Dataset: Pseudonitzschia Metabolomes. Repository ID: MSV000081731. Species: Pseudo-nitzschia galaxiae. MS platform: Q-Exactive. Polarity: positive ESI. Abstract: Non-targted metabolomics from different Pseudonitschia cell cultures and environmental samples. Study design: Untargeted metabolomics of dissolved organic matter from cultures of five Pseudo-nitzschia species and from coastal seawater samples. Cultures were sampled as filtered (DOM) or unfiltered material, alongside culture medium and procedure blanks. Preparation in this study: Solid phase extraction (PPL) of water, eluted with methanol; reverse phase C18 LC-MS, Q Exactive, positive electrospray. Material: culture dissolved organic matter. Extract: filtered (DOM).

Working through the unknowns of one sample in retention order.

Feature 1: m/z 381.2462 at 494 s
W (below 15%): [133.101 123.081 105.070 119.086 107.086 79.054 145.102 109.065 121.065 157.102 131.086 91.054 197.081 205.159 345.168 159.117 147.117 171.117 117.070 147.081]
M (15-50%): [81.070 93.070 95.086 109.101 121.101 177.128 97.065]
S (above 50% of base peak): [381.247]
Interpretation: Candidate ion formulas, none certain: C22H37O3S+ (score 0.52, explains 97%). Under C22H37O3S+: peaks explained: 205.159 C14H21O+, 177.128 C12H17O+, 171.117 C13H15+, 159.117 C12H15+, 157.102 C12H13+, 147.117 C11H15+, 147.081 C10H11O+, 145.102 C11H13+, 133.101 C10H13+, 131.086 C10H11+, 123.081 C8H11O+, 121.101 C9H13+, 121.065 C8H9O+, 119.086 C9H11+, 117.070 C9H9+, 109.101 C8H13+, 109.065 C7H9O+, 107.086 C8H11+, 105.070 C8H9+, 97.065 C6H9O+, 95.086 C7H11+, 93.070 C7H9+, 91.054 C7H7+, 81.070 C6H9+, 79.054 C6H7+.

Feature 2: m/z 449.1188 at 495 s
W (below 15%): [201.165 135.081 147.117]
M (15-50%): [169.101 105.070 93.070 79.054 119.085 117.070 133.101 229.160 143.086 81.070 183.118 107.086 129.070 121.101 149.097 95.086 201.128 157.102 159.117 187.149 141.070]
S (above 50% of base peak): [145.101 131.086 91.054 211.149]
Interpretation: Candidate ion formulas, none certain: C20H21N2O10+ (score 0.66, explains 100%); C16H27NaO11P+ (score 0.19, explains 100%). Top candidate: [M+H]+ of C20H20N2O10. Under C20H21N2O10+: fragments: 211.149 C16H19+, 201.128 C14H17O+, 183.118 C14H15+, 169.101 C13H13+, 159.117 C12H15+, 157.102 C12H13+, 149.097 C10H13O+, 147.117 C11H15+, 145.101 C11H13+, 143.086 C11H11+, 141.070 C11H9+, 135.081 C9H11O+, 133.101 C10H13+, 131.086 C10H11+, 129.070 C10H9+, 121.101 C9H13+, 119.085 C9H11+, 117.070 C9H9+, 107.086 C8H11+, 105.070 C8H9+, 95.086 C7H11+, 93.070 C7H9+, 91.054 C7H7+, 81.070 C6H9+, 79.054 C6H7+.

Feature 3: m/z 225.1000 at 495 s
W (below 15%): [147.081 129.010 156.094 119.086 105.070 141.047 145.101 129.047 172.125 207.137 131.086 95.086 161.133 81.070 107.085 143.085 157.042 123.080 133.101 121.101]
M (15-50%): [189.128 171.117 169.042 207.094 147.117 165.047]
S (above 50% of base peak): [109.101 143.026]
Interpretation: Fragments with one fitting formula: 145.101 C11H13+, 119.086 C9H11+, 109.101 C8H13+, 105.070 C8H9+.

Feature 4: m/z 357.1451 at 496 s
W (below 15%): [150.092 [C9H12NO+] 297.124 [C17H17N2O3+ (C2H4O2 lost)] 343.130 220.062 269.129 299.161]
M (15-50%): [325.119 [C18H17N2O4+ (CH4O lost)] 206.045 [C10H8NO4+ (C9H13NO lost)]]
S (above 50% of base peak): [188.034 [C10H6NO3+ (C9H15NO2 lost)]]
Interpretation: Ion formula probably C19H21N2O5+.

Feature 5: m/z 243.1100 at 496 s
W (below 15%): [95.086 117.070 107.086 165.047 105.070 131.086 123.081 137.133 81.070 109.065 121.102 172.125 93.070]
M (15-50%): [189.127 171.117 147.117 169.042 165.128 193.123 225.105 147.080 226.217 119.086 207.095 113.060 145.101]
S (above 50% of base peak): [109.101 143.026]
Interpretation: Fragments with one fitting formula: 147.117 C11H15+, 145.101 C11H13+, 131.086 C10H11+, 123.081 C8H11O+, 121.102 C9H13+, 119.086 C9H11+, 117.070 C9H9+, 113.060 C6H9O2+, 109.101 C8H13+, 109.065 C7H9O+, 107.086 C8H11+, 105.070 C8H9+, 95.086 C7H11+, 81.070 C6H9+.

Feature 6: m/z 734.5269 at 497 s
W (below 15%): [87.044 [C4H7O2+] 173.118 [C9H17O3+] 175.133 [C9H19O3+] 447.347 205.143 [C10H21O4+] 191.128 [C9H19O4+] 75.044 [C3H7O2+] 219.160 [C11H23O4+] 99.081 [C6H11O+] 586.870 101.096 157.123 87.081 159.101 96.874 177.882 231.160 474.177 173.200 359.076]
M (15-50%): [161.118 [C8H17O3+] 117.091 [C6H13O2+] 147.101 [C7H15O3+] 101.060 [C5H9O2+] 133.086 [C6H13O3+] 115.075 [C6H11O2+]]
S (above 50% of base peak): [103.076 [C5H11O2+] 89.060 [C4H9O2+]]
Interpretation: Ion formula probably C35H76NO14+.

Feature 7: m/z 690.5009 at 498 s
W (below 15%): [284.184 219.160 [C11H23O4+] 175.133 [C9H19O3+] 133.086 [C6H13O3+] 205.144 [C10H21O4+] 169.123 [C10H17O2+] 99.081 [C6H11O+] 87.044 [C4H7O2+] 173.118 [C9H17O3+] 75.044 [C3H7O2+] 117.055 [C5H9O3+] 448.352 268.153 267.150 101.096 191.128 87.081 97.065 85.065]
M (15-50%): [161.117 [C8H17O3+] 89.060 [C4H9O2+] 101.060 [C5H9O2+] 115.076 [C6H11O2+] 147.102 [C7H15O3+] 283.180 447.348]
S (above 50% of base peak): [103.076 [C5H11O2+] 117.091 [C6H13O2+]]
Interpretation: Ion C33H72NO13+, likely [M+NH4]+ of C33H68O13; structure open.

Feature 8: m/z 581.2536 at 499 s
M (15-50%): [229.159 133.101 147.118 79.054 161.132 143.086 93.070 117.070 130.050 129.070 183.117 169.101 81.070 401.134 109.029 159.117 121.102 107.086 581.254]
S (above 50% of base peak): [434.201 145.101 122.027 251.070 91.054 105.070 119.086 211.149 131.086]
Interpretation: Fragments with one fitting formula: 169.101 C13H13+, 161.132 C12H17+, 159.117 C12H15+, 145.101 C11H13+, 143.086 C11H11+, 133.101 C10H13+, 131.086 C10H11+, 130.050 C5H8NO3+, 129.070 C10H9+, 121.102 C9H13+, 119.086 C9H11+, 117.070 C9H9+, 109.029 C6H5O2+, 107.086 C8H11+, 105.070 C8H9+, 93.070 C7H9+, 91.054 C7H7+, 81.070 C6H9+, 79.054 C6H7+.

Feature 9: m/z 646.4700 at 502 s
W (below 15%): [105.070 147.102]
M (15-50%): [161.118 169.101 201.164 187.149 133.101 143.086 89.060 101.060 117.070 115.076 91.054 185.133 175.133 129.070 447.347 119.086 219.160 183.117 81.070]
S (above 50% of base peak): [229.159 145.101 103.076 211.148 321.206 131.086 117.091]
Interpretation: Fragments with one fitting formula: 169.101 C13H13+, 161.118 C8H17O3+, 147.102 C7H15O3+, 145.101 C11H13+, 143.086 C11H11+, 133.101 C10H13+, 131.086 C10H11+, 129.070 C10H9+, 119.086 C9H11+, 117.091 C6H13O2+, 117.070 C9H9+, 115.076 C6H11O2+, 105.070 C8H9+, 103.076 C5H11O2+, 101.060 C5H9O2+, 91.054 C7H7+, 89.060 C4H9O2+, 81.070 C6H9+. Candidate ion formulas, none certain: C38H64NO7+ (score 0.21, explains 100%).

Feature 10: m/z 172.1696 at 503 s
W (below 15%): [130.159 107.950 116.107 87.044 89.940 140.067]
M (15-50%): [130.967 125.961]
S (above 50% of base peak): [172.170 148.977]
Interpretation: Ion formula probably C10H22NO+. Much of the strong signal is not assigned to this ion.

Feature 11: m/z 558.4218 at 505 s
W (below 15%): [233.175 [C12H25O4+] 115.076 [C6H11O2+] 447.348 131.070 [C6H11O3+] 145.086 [C7H13O3+] 99.081 [C6H11O+] 101.096 291.217 448.351 541.396 251.186]
M (15-50%): [175.133 [C9H19O3+]]
S (above 50% of base peak): [117.091 [C6H13O2+]]
Interpretation: Tentatively PPG (9), CC(O)COC(C)COC(C)COC(C)COC(C)COC(C)COC(C)COC(C)COC(C)CO (C27H56O10, [M+NH4]+).
Possible structures for C27H56O10 [M+NH4]+ (probability): PPG (9), CC(O)COC(C)COC(C)COC(C)COC(C)COC(C)COC(C)COC(C)COC(C)CO, p=0.67; something else, p=0.33

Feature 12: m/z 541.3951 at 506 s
W (below 15%): [447.348 115.076 [C6H11O2+] 233.175 [C12H25O4+] 99.081 131.071]
M (15-50%): [175.133 [C9H19O3+]]
S (above 50% of base peak): [117.091 [C6H13O2+]]
Interpretation: Tentatively PPG (9), CC(O)COC(C)COC(C)COC(C)COC(C)COC(C)COC(C)COC(C)COC(C)CO (C27H56O10, [M+H]+).
Possible structures for C27H56O10 [M+H]+ (probability): PPG (9), CC(O)COC(C)COC(C)COC(C)COC(C)COC(C)COC(C)COC(C)COC(C)CO, p=0.67; something else, p=0.33

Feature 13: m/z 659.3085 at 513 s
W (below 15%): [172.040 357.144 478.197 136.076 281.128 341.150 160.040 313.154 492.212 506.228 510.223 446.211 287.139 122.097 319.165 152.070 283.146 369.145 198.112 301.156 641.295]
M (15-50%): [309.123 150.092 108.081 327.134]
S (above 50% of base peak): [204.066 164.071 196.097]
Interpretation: Fragments with one fitting formula: 150.092 C9H12NO+, 136.076 C8H10NO+, 108.081 C7H10N+. Candidate ion formulas, none certain: C36H43N4O8+ (score 0.25, explains 100%).

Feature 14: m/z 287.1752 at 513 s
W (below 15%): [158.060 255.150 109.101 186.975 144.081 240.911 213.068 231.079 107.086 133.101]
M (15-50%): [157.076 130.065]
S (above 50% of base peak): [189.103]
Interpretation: Candidate ion formulas, none certain: C17H23N2O2+ (score 0.55, explains 85%). Top candidate: [M+H]+ of C17H22N2O2. Under C17H23N2O2+: fragment formulas: 255.150 C16H19N2O+, 189.103 C11H13N2O+, 158.060 C10H8NO+, 157.076 C10H9N2+, 130.065 C9H8N+, 109.101 C8H13+.

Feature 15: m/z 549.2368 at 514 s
W (below 15%): [203.180 [C15H23+] 91.054 [C7H7+] 105.070 [C8H9+] 305.211 [C19H29O3+] 157.101 [C12H13+] 99.080 [C6H11O+] 81.070 [C6H9+] 109.028 [C6H5O2+] 93.070 [C7H9+] 191.001 [C6H7O5S+] 107.086 [C8H11+] 127.039 [C6H7O3+] 189.164 [C14H21+] 149.096 [C10H13O+] 203.143 [C14H19O+] 185.133 [C14H17+] 117.070 [C9H9+]]
M (15-50%): [147.117 [C11H15+] 121.101 [C9H13+] 131.086 [C10H11+] 135.117 [C10H15+] 145.101 [C11H13+] 171.117 [C13H15+] 119.086 [C9H11+]]
S (above 50% of base peak): [231.175 [C16H23O+] 213.164 [C16H21+] 323.222 [C19H31O4+] 133.101 [C10H13+]]
Interpretation: A weak lead: SQMG 16:4, C25H40O11S, [M+H]+.
